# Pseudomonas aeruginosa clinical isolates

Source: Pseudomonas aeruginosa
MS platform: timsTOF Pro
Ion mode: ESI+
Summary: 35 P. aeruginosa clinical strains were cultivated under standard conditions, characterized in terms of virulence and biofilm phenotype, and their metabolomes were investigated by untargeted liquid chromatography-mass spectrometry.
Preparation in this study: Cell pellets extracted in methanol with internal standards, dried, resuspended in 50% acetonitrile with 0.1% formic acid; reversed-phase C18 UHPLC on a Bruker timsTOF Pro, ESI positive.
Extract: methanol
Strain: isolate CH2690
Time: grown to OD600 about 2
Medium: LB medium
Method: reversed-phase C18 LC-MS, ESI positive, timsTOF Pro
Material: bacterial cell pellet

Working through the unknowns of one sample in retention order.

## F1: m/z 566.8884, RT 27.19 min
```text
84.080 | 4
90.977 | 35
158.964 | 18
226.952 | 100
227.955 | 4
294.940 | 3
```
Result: Reads as inorganic or metal-containing ion.

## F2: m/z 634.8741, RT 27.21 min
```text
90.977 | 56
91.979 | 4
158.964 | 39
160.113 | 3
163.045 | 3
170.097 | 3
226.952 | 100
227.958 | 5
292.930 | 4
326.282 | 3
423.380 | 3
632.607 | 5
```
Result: Reads as inorganic or metal-containing ion.

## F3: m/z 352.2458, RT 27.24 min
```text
81.018 | 100 CH5O4+
90.977 | 11
94.026 | 25 C3H5NNaO+
122.057 | 4
136.074 | 7 C6H11NNaO+
150.089 | 23 C7H13NNaO+
164.108 | 5 C10H14NO+
165.113 | 16 C7H17O4+
166.114 | 7
192.102 | 4
194.116 | 58 C9H17NNaO2+
195.119 | 5
210.109 | 13 C9H17NNaO3+
215.027 | 4
```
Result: Ion C18H35NNaO4+, likely [M+Na]+ of C18H35NO4; structure open.
Structure candidates for C18H35NO4 [M+Na]+, most likely first: CCCCCCCCC1OOC(CCCCCCCC(N)=O)O1 (in silico) (19%); not listed (81%)

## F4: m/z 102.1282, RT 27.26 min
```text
46.064 | 2
56.049 | 1
58.064 | 16 C3H8N+ (C3H8 lost)
59.060 | 22
60.042 | 1
60.082 | 1 C3H10N+ (C3H6 lost)
72.081 | 8 C4H10N+ (C2H6 lost)
73.089 | 1
74.096 | 26 C4H12N+ (C2H4 lost)
75.097 | 1
102.128 | 100 precursor
```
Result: Likely Triethylamine, CCN(CC)CC (C6H15N, [M+H]+). Class: Organonitrogen compounds.
Structure candidates for C6H15N [M+H]+, most likely first: Triethylamine, CCN(CC)CC (73%); not listed (27%)

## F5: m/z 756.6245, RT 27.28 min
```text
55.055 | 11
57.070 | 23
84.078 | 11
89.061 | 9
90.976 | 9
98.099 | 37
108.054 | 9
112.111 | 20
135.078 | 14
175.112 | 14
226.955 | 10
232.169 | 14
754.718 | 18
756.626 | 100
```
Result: Fragments with one fitting formula: 57.070 C4H9+, 55.055 C4H7+. No confident formula. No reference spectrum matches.

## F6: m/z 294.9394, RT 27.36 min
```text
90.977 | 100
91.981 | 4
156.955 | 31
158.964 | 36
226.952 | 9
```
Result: Reads as salt cluster ion (C4O4F6Na3+).

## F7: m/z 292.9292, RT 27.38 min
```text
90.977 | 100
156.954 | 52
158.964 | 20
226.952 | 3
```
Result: Reads as inorganic or metal-containing ion.

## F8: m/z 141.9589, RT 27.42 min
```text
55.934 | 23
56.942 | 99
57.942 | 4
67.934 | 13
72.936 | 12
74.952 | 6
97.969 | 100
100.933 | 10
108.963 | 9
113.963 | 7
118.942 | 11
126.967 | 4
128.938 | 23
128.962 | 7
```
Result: Reads as inorganic or metal-containing ion.

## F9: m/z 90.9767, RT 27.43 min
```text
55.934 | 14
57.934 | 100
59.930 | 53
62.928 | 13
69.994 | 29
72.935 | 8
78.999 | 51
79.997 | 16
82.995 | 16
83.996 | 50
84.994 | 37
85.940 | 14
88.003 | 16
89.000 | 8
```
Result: Reads as inorganic or metal-containing ion. A better scan would help confirm this.

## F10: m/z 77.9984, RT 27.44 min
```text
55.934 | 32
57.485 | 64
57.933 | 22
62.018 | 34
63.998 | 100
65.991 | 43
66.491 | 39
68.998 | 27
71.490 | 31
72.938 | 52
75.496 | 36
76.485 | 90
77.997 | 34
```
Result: Reads as inorganic or metal-containing ion. A better scan would help confirm this.

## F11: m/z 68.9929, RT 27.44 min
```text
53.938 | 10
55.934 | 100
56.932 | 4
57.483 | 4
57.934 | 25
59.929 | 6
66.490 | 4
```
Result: Reads as inorganic or metal-containing ion.

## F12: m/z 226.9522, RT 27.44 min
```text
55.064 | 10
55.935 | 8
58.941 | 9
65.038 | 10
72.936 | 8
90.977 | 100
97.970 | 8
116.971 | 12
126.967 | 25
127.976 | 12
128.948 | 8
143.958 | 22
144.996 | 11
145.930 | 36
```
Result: Reads as inorganic or metal-containing ion.

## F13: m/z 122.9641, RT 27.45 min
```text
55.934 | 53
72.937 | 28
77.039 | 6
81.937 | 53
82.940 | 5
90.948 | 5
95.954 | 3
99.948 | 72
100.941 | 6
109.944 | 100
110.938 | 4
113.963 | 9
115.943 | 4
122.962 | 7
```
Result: Reads as inorganic or metal-containing ion.

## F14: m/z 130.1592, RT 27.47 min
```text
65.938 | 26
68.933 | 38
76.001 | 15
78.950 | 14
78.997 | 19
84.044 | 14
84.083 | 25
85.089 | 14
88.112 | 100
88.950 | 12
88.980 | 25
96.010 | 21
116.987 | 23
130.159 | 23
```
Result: Ion formula C8H20N+; adduct and structure open. Much of the strong signal is not assigned to this ion.

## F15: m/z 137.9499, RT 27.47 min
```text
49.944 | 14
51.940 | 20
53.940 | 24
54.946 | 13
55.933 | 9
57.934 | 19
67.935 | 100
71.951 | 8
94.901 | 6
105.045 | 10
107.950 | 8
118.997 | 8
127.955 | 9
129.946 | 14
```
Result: Reads as inorganic or metal-containing ion.

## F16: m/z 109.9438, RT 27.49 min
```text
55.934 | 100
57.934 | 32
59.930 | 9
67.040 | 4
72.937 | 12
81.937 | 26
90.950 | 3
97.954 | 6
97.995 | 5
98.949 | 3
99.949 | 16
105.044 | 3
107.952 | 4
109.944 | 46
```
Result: Reads as inorganic or metal-containing ion.

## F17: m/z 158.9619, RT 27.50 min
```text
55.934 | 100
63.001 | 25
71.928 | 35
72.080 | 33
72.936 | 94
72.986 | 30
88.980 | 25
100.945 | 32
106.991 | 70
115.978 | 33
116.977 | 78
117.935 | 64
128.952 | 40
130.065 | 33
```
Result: Reads as inorganic or metal-containing ion.

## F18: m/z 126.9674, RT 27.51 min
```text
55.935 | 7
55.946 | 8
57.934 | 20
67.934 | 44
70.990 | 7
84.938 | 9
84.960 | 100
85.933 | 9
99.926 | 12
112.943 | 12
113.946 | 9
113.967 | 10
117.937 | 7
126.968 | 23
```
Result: Reads as inorganic or metal-containing ion.

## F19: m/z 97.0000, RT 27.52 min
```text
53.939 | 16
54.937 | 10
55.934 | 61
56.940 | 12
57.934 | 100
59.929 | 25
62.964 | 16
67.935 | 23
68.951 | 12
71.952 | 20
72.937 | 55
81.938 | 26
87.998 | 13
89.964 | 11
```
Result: Reads as inorganic or metal-containing ion.

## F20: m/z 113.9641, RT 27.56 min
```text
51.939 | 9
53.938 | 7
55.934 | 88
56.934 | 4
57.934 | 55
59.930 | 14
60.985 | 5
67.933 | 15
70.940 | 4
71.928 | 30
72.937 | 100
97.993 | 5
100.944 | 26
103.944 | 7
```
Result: Reads as inorganic or metal-containing ion.

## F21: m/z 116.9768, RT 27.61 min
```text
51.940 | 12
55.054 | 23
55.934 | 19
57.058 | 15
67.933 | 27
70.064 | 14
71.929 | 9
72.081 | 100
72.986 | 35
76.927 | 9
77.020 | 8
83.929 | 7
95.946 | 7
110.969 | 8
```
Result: Reads as inorganic or metal-containing ion. A better scan would help confirm this.

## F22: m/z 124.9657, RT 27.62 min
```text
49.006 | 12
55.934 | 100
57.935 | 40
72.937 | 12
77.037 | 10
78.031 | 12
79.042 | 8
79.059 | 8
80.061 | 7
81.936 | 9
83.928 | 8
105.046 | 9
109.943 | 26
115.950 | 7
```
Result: Reads as inorganic or metal-containing ion.

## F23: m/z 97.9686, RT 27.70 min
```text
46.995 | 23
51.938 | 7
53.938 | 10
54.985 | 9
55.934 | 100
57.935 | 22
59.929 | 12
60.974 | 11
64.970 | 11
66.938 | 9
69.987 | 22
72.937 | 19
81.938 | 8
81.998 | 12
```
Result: Reads as inorganic or metal-containing ion.

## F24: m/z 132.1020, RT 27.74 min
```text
56.049 | 6 C3H6N+ (C3H8O2 lost)
62.982 | 8
69.069 | 16 C5H9+ (CH5NO2 lost)
80.993 | 6
86.096 | 100 C5H12N+ (CH2O2 lost)
87.101 | 6
88.014 | 30
88.992 | 5
90.903 | 7
90.977 | 17
90.990 | 7
118.984 | 12
118.995 | 11
127.001 | 5
```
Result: [M+H]+ of C6H13NO2; a weak lead is Leucine, CC(C)CC(N)C(=O)O or something close to it. A better scan would help confirm this.
Structure candidates for C6H13NO2 [M+H]+, most likely first: Leucine, CC(C)CC(N)C(=O)O (58%); Isoleucine, CCC(C)C(N)C(=O)O (11%); not listed (31%)

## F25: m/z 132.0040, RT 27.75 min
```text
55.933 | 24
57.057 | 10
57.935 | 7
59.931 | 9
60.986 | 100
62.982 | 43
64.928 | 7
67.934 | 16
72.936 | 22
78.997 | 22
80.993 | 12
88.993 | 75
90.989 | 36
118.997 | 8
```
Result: No confident formula. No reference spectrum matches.

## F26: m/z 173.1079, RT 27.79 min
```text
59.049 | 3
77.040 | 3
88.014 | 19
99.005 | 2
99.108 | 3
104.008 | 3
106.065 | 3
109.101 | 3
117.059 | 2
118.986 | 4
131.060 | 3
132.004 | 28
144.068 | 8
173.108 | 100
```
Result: Best ion formula, uncertain: C11H13N2+. A better scan would help confirm this.

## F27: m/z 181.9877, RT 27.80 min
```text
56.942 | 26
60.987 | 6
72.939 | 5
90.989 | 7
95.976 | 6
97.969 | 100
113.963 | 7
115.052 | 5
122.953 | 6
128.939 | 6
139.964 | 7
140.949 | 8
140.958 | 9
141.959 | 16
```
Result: Reads as inorganic or metal-containing ion.

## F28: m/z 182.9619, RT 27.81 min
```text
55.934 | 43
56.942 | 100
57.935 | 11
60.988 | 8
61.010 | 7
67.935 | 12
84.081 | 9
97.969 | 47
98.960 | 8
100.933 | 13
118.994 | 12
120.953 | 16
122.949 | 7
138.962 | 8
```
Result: Reads as inorganic or metal-containing ion.

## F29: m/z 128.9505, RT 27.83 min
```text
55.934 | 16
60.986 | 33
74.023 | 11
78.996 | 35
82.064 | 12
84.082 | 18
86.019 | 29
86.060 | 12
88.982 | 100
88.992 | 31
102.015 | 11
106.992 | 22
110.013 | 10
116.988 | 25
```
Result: Reads as inorganic or metal-containing ion.
